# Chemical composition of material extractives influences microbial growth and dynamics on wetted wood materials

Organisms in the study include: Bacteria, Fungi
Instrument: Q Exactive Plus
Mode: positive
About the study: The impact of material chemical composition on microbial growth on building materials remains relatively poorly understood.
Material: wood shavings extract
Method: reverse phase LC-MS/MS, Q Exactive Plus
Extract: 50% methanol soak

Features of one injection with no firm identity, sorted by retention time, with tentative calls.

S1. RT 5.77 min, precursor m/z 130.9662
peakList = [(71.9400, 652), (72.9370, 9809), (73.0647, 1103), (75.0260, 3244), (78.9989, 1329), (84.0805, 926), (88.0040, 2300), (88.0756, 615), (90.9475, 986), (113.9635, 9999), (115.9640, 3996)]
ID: Reads as iron adduct ion (FeC2H5NO2+).

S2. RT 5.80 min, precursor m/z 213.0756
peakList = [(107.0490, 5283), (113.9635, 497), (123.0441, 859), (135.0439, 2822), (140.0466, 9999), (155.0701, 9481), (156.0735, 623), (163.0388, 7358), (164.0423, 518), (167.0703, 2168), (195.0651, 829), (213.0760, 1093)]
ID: Likely Danielone, COc1cc(C(=O)CO)cc(OC)c1O (C10H12O5, [M+H]+).
Chance of each structure for C10H12O5 [M+H]+: Danielone, COc1cc(C(=O)CO)cc(OC)c1O, p=75%; not listed, p=25%
Assigned peaks: 107.0490 = C7H7O+; 123.0441 = C7H7O2+ (C3H6O3 lost); 135.0439 = C8H7O2+ methylenedioxybenzyl or methoxybenzoyl; 140.0466 = C7H8O3+•; 155.0701 = C8H11O3+ (C2H2O2 lost); 163.0388 = C9H7O3+ (CH6O2 lost); 167.0703 = C9H11O3+ (CH2O2 lost); 195.0651 = C10H11O4+ (H2O lost); 213.0760 = C10H13O5+ precursor

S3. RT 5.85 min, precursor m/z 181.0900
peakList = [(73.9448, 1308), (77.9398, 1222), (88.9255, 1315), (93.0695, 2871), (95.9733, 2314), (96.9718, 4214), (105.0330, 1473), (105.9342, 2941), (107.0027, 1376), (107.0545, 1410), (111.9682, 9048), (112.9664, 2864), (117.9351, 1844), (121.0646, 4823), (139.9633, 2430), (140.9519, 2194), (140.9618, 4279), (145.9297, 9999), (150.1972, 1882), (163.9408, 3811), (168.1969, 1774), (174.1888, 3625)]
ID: No annotation.

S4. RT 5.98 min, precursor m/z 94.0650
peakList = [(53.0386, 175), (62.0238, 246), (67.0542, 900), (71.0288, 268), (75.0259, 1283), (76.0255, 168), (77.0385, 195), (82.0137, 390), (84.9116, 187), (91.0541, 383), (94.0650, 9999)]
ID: The ion is C6H8N+.

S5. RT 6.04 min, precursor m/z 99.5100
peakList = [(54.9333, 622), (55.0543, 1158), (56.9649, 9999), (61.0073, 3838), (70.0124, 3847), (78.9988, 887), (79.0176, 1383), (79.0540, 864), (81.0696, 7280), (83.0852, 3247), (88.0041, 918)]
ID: No annotation.

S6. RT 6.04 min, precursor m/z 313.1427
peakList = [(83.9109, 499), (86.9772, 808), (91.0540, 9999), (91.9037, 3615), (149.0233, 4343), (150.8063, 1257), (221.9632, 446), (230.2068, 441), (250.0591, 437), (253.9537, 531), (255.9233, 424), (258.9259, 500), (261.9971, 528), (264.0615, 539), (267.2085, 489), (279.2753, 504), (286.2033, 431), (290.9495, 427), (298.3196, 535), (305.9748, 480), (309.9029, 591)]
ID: Likely Benzyl butyl phthalate, CCCCOC(=O)c1ccccc1C(=O)OCc1ccccc1 or a close isomer (C19H20O4, [M+H]+). A better scan would help confirm this.
Chance of each structure for C19H20O4 [M+H]+: Benzyl butyl phthalate, CCCCOC(=O)c1ccccc1C(=O)OCc1ccccc1, p=90%; not listed, p=10%
Assigned peaks: 91.0540 = C7H7+; 149.0233 = C8H5O3+

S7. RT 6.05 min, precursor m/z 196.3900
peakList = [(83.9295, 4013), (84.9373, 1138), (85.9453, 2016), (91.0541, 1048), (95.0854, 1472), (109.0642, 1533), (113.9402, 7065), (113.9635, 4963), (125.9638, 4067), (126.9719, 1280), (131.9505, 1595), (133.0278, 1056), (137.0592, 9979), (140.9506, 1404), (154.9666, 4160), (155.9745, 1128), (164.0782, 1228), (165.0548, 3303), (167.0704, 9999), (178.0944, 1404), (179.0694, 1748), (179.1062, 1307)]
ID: Unknown.

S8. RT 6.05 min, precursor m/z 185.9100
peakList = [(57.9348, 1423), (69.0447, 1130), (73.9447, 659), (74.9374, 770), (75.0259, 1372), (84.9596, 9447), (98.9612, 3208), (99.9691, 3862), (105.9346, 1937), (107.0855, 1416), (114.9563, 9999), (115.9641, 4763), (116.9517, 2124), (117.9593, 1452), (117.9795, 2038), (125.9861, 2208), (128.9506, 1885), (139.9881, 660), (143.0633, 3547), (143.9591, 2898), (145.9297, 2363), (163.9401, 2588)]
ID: Reads as inorganic or metal-containing ion.
